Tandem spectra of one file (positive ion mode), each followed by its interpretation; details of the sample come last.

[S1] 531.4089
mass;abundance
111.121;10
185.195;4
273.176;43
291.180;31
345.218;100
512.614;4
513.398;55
Ion formula probably C30H59O5S+. This scan alone may not settle the call. Some main peaks are unassigned, so the spectrum may be mixed. Eluted at 988 s.

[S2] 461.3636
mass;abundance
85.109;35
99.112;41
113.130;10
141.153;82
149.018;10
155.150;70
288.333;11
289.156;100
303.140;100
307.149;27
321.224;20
Ion formula C29H49O4+; adduct and structure open. This scan alone may not settle the call. Some main peaks are unassigned, so the spectrum may be mixed. Eluted at 992 s.

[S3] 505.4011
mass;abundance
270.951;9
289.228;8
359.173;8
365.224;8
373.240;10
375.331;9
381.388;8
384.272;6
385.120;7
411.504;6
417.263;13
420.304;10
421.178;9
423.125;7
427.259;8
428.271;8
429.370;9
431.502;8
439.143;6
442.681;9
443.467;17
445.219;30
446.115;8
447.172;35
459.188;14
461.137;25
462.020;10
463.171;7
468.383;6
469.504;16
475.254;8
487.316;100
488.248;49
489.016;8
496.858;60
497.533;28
Ion formula probably C30H53N2O4+. This scan alone may not settle the call. Eluted at 992 s.

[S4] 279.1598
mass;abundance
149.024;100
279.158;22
[M+H]+ of C16H22O4; a weak lead is Dibutyl phthalate, CCCCOC(=O)c1ccccc1C(=O)OCCCC or something close to it. Eluted at 999 s.
Fragment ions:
279.158 C16H23O4+ (precursor)
149.024 C8H5O3+
Candidates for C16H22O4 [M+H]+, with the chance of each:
0.52 Dibutyl phthalate, CCCCOC(=O)c1ccccc1C(=O)OCCCC
0.07 Diisobutyl phthalate, CC(C)COC(=O)c1ccccc1C(=O)OCC(C)C
0.05 Octyl hydrogen phthalate, CCCCCCCCOC(=O)c1ccccc1C(=O)O
0.36 none of these

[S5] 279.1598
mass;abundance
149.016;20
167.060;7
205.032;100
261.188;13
Ion formula C16H23O4+; adduct and structure open. This scan alone may not settle the call. Some main peaks are unassigned, so the spectrum may be mixed. Eluted at 999 s.

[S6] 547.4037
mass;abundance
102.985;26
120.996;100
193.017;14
Ion formula probably C30H59O6S+. Eluted at 1000 s.
Fragment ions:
193.017 C6H9O5S+
120.996 C3H5O3S+
102.985 C3H3O2S+

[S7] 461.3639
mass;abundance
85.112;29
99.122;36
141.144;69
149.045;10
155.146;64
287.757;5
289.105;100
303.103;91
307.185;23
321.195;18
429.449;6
Ion formula C29H49O4+; adduct and structure open. This scan alone may not settle the call. Some main peaks are unassigned, so the spectrum may be mixed. Eluted at 1002 s.

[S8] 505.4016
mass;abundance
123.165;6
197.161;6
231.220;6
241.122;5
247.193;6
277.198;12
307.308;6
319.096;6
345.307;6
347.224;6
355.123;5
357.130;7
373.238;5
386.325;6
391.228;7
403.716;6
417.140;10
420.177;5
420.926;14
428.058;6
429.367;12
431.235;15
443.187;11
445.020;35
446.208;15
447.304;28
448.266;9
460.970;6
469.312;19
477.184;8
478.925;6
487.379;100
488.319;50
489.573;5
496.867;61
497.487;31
Ion formula probably C30H53N2O4+. This scan alone may not settle the call. Eluted at 1003 s.

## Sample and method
Mass spectrometer: LTQ Velos ETD
Sample: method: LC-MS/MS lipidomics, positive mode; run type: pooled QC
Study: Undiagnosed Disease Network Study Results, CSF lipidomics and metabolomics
